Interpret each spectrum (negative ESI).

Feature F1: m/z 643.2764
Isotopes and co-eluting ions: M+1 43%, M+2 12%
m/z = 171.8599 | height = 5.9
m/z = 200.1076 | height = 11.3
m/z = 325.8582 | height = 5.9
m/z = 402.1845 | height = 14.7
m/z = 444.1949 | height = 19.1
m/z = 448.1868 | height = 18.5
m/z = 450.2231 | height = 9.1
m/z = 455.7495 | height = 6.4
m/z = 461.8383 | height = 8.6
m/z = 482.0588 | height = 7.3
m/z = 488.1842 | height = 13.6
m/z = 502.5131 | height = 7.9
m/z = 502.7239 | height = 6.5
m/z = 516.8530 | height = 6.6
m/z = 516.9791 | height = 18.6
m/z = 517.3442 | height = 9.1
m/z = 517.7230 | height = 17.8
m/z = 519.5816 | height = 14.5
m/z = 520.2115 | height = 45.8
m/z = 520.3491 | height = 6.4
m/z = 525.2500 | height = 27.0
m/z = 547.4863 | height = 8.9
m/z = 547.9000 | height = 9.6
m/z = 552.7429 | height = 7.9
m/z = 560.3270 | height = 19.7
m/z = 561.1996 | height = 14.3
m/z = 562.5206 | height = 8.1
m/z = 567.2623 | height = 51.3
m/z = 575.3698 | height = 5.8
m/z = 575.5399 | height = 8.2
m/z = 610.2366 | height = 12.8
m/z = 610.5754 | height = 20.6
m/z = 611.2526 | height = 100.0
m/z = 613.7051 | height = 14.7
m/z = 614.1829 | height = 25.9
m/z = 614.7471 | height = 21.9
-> Neutral losses: CH4O to 611.2526. Formula candidates: C35H39N4O8- (56% of fragment height). Observed at 3563 s. CE 35.

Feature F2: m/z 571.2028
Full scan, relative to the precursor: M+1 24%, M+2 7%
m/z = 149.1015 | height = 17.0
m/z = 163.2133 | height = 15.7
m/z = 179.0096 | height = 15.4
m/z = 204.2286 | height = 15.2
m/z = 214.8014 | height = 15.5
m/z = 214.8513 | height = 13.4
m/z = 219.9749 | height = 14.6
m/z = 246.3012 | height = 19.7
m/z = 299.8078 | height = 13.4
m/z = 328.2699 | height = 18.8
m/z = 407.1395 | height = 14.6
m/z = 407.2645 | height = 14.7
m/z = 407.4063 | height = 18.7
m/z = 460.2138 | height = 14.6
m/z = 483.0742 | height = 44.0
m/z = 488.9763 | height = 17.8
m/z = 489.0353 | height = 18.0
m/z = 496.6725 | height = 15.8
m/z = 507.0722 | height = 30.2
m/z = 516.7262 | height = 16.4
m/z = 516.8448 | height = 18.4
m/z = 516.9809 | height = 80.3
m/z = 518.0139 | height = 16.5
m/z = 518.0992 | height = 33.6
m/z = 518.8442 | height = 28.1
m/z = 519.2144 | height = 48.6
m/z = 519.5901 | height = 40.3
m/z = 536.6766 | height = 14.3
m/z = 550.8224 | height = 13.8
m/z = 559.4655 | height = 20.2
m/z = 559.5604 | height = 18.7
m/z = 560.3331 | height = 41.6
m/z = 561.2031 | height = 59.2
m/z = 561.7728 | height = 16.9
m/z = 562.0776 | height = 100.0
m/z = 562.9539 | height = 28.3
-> Best ion formula, uncertain: C26H35O14-. Some main peaks are unassigned, so the spectrum may be mixed. Observed at 3604 s. CE 35.

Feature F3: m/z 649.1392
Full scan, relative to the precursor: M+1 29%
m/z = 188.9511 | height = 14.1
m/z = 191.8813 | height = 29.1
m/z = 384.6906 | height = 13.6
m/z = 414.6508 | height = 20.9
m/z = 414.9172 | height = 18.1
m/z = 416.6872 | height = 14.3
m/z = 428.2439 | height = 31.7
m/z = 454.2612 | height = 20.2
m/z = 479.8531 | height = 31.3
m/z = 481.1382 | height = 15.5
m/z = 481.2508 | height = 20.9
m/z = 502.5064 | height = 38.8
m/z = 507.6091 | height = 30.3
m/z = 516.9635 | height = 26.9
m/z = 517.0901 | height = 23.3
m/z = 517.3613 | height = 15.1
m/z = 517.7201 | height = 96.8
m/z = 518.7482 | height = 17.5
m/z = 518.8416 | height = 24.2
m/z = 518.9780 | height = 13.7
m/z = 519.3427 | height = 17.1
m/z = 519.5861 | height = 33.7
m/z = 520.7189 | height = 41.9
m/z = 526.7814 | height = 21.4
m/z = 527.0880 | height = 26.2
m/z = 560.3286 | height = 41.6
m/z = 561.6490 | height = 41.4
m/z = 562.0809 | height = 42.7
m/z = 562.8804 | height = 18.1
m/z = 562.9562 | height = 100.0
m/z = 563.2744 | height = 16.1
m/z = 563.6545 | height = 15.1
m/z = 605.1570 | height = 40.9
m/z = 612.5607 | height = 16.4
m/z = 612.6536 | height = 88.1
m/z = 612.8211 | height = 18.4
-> Reads as inorganic or metal-containing ion. Observed at 3647 s. CE 35.

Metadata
Listed for the study as a whole: Petroselinum crispum, blank sample
Mass spectrometer: LTQ-FT (Thermo Fisher Scientific)
Run details: cultivar: Paramount; organism: Petroselinum crispum; tissue: shoot; treatment: cultivation shelf grown
Study: LC-MS analysis of parsley
Accession: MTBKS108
